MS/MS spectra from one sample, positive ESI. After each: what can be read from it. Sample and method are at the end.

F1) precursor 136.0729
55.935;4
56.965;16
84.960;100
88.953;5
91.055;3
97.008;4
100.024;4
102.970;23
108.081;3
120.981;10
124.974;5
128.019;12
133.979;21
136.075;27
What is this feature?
Composition C6H11NNaO+; not identified further. This ion alone may not settle the call. Much of the strong signal is not assigned to this ion. Elutes at 45 s.

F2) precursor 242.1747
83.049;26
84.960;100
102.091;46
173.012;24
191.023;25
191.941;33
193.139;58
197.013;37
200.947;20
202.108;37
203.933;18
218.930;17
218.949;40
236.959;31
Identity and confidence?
Best ion formula, uncertain: C13H24NO3+. Much of the strong signal is not assigned to this ion. Elutes at 188 s.

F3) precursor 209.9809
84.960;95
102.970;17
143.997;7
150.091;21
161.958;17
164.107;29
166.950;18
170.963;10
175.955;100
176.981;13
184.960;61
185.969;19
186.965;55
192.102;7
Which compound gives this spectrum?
Reads as inorganic or metal-containing ion. Elutes at 212 s.

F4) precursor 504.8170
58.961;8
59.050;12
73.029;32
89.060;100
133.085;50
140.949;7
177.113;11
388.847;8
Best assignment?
Small ions: 89.060 C4H9O2+, 73.029 C3H5O2+, 59.050 C3H7O+. Possible markers: 89.060 (polyethylene glycol unit). Formula: undetermined. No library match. Elutes at 252 s.

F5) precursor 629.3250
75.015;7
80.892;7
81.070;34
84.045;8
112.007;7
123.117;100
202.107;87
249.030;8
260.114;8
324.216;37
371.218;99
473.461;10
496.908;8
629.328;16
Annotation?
Small ions: 123.117 C9H15+, 84.045 C4H6NO+, 81.070 C6H9+. Formula candidates: C28H50N2NaO12+, score 0.10. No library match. Elutes at 289 s.

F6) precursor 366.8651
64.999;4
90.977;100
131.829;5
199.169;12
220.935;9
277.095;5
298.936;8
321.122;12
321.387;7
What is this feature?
Reads as inorganic or metal-containing ion. Elutes at 296 s.

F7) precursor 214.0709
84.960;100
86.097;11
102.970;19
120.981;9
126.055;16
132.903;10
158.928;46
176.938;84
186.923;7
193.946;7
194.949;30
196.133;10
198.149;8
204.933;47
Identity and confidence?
Small ions: 126.055 C6H8NO2+. Formula: undetermined. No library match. Elutes at 345 s.

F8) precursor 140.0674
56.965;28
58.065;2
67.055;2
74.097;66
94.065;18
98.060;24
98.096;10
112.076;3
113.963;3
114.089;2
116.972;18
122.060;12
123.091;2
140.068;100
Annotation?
Small ions: 98.060 C5H8NO+. Formula: undetermined. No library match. Elutes at 481 s.

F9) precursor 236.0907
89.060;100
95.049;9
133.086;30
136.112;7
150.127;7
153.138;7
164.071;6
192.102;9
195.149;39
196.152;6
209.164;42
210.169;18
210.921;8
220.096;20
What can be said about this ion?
Small ions: 136.112 C9H14N+, 89.060 C4H9O2+. Possible markers: 89.060 (polyethylene glycol unit). Formula: undetermined. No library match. Elutes at 485 s.

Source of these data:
Mass spectrometer: Q Exactive
Study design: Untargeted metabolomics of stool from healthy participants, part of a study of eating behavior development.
Method: C18 RP-UHPLC, Q Exactive, positive mode
Run type: blank
Dataset: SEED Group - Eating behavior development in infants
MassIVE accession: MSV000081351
